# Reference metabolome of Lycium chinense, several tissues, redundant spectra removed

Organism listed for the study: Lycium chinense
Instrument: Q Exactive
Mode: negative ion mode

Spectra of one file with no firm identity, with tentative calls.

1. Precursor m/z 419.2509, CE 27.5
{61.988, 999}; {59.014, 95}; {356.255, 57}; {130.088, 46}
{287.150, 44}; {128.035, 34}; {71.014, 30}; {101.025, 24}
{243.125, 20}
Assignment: Low-mass fragments fit 59.014 C2H3O2-. Tentative formulas, best first: C18H35N4O7- 0.36.

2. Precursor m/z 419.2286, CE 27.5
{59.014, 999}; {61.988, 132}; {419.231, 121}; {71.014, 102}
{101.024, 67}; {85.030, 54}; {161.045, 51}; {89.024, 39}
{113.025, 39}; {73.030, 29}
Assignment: Best ion formula, uncertain: C20H35O9-. Confidence 0.86.
Annotated peaks: 59.014 C2H3O2-; 71.014 C3H3O2-; 85.030 C4H5O2-; 101.024 C4H5O3-; 161.045 C6H9O5-; 419.231 C20H35O9- precursor

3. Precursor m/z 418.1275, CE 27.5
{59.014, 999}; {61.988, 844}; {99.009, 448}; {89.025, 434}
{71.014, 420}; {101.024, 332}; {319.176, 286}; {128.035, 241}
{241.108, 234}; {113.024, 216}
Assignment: Best ion formula, uncertain: C18H25ClNO8-. Confidence 0.54.
Annotated peaks: 59.014 C2H3O2-; 71.014 C3H3O2-; 89.025 C3H5O3-; 99.009 C4H3O3-; 101.024 C4H5O3-; 113.024 C5H5O3-; 128.035 C5H6NO3-; 241.108 C12H17O5-
